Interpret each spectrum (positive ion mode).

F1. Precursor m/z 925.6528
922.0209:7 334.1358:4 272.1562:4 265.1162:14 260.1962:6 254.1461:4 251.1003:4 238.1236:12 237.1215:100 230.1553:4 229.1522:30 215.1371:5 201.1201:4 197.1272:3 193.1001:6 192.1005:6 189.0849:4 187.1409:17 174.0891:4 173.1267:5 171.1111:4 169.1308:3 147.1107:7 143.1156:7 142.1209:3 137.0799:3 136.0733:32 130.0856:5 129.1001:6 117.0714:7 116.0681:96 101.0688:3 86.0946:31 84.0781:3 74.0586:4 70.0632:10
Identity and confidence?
By mass alone: 147.1107 C6H15N2O2+, 130.0856 C6H12NO2+, 86.0946 C5H12N+. Commonly read as 86.0946 (leucine or isoleucine immonium), though other structures fit. Retention time: 4.8 min.

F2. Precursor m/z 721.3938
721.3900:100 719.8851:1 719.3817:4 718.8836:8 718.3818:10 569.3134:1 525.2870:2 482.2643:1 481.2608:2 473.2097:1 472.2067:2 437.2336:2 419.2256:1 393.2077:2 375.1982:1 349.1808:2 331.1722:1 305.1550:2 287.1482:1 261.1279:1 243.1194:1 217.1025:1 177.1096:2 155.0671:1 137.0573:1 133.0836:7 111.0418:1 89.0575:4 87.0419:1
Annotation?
Ion formula probably C43H53N4O6+. A better scan would help confirm this. Retention time: 4.0 min.

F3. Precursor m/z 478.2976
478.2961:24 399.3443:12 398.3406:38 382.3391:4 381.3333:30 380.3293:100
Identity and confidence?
Ion formula probably C27H44NO4S+. A better scan would help confirm this. Retention time: 4.4 min.

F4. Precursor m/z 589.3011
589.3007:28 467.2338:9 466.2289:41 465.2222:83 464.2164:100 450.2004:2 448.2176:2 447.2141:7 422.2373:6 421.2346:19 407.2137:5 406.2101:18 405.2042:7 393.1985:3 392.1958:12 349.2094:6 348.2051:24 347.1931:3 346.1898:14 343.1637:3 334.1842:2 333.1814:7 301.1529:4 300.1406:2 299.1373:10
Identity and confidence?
Ion C33H41N4O6+, likely [M+H]+ of C33H40N4O6; structure open. Retention time: 4.6 min.
Ranked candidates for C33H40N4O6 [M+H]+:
- CC=C1C(=CC2=NC(=Cc3[nH]c(CC4NC(=O)C(CC)=C4C)c(C)c3CCC(=O)O)C(CCC(=O)O)=C2C)NC(=O)C1C (in silico) 0.13
- other 0.87
Peak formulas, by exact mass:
- 589.3007 = C33H41N4O6+ precursor
- 466.2289 = C26H32N3O5+
- 465.2222 = C28H33O6+
- 464.2164 = C31H30NO3+
- 392.1958 = C28H26NO+
- 346.1898 = C24H26O2+•
- 333.1814 = C23H25O2+
- 301.1529 = C17H21N2O3+
- 299.1373 = C17H19N2O3+

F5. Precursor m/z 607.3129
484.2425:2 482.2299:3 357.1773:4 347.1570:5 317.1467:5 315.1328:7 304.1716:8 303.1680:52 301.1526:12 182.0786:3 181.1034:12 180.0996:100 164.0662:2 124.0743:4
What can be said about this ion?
Ion C33H43N4O7+, likely [M+H]+ of C33H42N4O7; structure open. Likely class: Tetrapyrroles and derivatives. Retention time: 4.4 min.
Peak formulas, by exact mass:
- 347.1570 = C18H23N2O5+
- 317.1467 = C17H21N2O4+
- 303.1680 = C17H23N2O3+
- 301.1526 = C17H21N2O3+
- 180.0996 = C10H14NO2+

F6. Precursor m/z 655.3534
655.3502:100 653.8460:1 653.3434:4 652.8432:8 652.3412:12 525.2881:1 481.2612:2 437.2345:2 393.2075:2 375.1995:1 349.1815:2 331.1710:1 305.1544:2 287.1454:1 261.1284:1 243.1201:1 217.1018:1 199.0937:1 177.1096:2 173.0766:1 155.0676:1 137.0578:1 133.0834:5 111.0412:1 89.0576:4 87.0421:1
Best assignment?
Ion formula probably C30H55O15+. A better scan would help confirm this. Retention time: 3.9 min.

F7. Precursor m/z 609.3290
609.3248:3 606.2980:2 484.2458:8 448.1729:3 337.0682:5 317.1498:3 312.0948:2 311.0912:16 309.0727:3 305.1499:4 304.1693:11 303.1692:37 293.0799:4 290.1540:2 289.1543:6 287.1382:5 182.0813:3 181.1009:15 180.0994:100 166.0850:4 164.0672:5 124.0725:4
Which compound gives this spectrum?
Ion C33H45N4O7+, likely [M+H]+ of C33H44N4O7; structure open. Likely class: Tetrapyrroles and derivatives. Retention time: 4.5 min.
Ranked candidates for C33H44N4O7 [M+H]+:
- CCC1=C(C)C(Cc2[nH]c(Cc3[nH]c(CC4NC(=O)C(C)=C4CCO)c(C)c3CCC(=O)O)c(CCC(=O)O)c2C)NC1=O 0.30
- CC=C1C(=O)NC(Cc2[nH]c(Cc3[nH]c(=CC4NC(=O)C(C)C4CC)c(=CO)c3CCC(=O)O)c(CCC(=O)O)c2C)C1C 0.04
- CCC1C(=O)NC(Cc2[nH]c(Cc3[nH]c(C=C4NC(=O)C(C)C4CC)c(C)c3CCC(=O)O)c(CCC(=O)O)c2C)C1=CO 0.04
- other 0.62
Peak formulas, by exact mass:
- 609.3248 = C33H45N4O7+ precursor
- 337.0682 = C19H13O6+
- 311.0912 = C21H13NO2+•
- 180.0994 = C10H14NO2+
- 166.0850 = C9H12NO2+

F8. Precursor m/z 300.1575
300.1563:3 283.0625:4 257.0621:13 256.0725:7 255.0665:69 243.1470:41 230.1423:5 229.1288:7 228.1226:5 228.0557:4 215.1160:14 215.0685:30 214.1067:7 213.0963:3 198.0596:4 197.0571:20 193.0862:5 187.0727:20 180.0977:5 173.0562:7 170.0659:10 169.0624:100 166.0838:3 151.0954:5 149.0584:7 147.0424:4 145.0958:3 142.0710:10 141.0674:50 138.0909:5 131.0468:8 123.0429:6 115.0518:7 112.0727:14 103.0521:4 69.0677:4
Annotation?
Ion formula probably C18H22NO3+. A better scan would help confirm this. Retention time: 4.8 min.
Peak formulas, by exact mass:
- 300.1563 = C18H22NO3+ precursor
- 215.0685 = C13H11O3+
- 197.0571 = C13H9O2+
- 187.0727 = C12H11O2+
- 169.0624 = C12H9O+
- 149.0584 = C9H9O2+
- 141.0674 = C11H9+
- 131.0468 = C9H7O+
- 123.0429 = C7H7O2+
- 103.0521 = C8H7+

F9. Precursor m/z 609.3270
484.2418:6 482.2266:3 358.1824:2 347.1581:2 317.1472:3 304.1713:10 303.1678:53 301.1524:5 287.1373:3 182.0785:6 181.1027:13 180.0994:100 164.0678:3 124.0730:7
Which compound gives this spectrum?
Ion C33H45N4O7+, likely [M+H]+ of C33H44N4O7; structure open. Retention time: 4.4 min.
Ranked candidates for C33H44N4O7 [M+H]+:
- CCC1=C(C)C(Cc2[nH]c(Cc3[nH]c(CC4NC(=O)C(C)=C4CCO)c(C)c3CCC(=O)O)c(CCC(=O)O)c2C)NC1=O 0.30
- CC=C1C(=O)NC(Cc2[nH]c(Cc3[nH]c(=CC4NC(=O)C(C)C4CC)c(=CO)c3CCC(=O)O)c(CCC(=O)O)c2C)C1C 0.04
- CCC1C(=O)NC(Cc2[nH]c(Cc3[nH]c(C=C4NC(=O)C(C)C4CC)c(C)c3CCC(=O)O)c(CCC(=O)O)c2C)C1=CO 0.04
- other 0.62
Peak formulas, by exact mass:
- 484.2418 = C31H34NO4+
- 303.1678 = C17H23N2O3+
- 301.1524 = C17H21N2O3+
- 182.0785 = C9H12NO3+
- 180.0994 = C10H14NO2+

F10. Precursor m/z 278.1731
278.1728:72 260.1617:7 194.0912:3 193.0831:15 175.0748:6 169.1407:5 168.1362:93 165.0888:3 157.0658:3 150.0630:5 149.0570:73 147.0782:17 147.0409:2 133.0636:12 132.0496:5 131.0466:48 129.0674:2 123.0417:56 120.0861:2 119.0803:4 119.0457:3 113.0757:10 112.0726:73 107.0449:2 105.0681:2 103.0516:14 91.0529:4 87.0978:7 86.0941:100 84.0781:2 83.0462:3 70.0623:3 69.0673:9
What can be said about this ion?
Ion formula probably C16H24NO3+. Likely class: Piperidines. A better scan would help confirm this. Retention time: 4.3 min.
Peak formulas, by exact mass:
- 278.1728 = C16H24NO3+ precursor
- 260.1617 = C16H22NO2+
- 193.0831 = C11H13O3+
- 168.1362 = C10H18NO+
- 149.0570 = C9H9O2+
- 147.0782 = C10H11O+
- 133.0636 = C9H9O+
- 123.0417 = C7H7O2+

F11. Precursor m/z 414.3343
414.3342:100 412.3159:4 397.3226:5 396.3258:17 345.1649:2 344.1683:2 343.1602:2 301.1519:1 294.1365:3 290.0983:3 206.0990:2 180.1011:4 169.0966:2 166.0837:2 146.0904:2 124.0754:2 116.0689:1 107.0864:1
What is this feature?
Ion formula probably C27H44NO2+. Retention time: 4.3 min.

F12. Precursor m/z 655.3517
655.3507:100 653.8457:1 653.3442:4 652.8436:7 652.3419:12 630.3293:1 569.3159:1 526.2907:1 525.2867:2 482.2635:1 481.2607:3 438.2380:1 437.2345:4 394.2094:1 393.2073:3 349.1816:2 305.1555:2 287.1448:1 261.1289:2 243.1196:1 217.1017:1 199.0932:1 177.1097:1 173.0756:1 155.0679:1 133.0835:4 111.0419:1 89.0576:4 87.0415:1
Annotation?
Ion formula probably C30H55O15+. A better scan would help confirm this. Retention time: 3.9 min.

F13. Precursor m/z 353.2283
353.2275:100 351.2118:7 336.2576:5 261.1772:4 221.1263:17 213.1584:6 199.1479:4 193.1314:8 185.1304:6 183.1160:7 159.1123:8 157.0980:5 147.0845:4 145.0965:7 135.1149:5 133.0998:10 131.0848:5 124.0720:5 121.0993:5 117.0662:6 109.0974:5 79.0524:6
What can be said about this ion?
Ion formula probably C18H34NaO5+. A better scan would help confirm this. Retention time: 4.7 min.
Peak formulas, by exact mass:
- 353.2275 = C18H34NaO5+ precursor
- 185.1304 = C14H17+
- 135.1149 = C10H15+
- 133.0998 = C10H13+
- 131.0848 = C10H11+
- 121.0993 = C9H13+
- 79.0524 = C6H7+

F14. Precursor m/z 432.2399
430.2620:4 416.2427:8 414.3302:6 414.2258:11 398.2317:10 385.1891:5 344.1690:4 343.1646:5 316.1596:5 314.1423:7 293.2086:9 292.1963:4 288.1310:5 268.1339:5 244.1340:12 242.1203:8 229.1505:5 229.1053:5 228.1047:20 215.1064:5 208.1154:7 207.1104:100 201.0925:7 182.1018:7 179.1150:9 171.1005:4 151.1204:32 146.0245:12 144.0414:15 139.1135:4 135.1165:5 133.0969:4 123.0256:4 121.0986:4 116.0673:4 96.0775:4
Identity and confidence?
Losses from the precursor: H2O to 414.2258. By mass alone: 151.1204 C9H15N2+. Retention time: 4.5 min.

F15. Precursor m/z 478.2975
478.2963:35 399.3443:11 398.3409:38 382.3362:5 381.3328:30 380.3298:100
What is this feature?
Ion formula probably C27H44NO4S+. A better scan would help confirm this. Retention time: 4.4 min.

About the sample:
Species: Homo sapiens
Mass spectrometer: maXis
Study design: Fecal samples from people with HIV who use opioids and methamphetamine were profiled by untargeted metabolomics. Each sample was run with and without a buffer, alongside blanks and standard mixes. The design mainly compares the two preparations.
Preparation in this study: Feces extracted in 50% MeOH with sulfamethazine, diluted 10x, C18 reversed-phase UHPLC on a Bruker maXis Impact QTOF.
Sample metadata: treatment: no buffer; clinical group: HIV infection with opioid and methamphetamine addiction; material: feces; extract: 50% methanol; method: C18 RP-UHPLC, Bruker maXis Impact
Title: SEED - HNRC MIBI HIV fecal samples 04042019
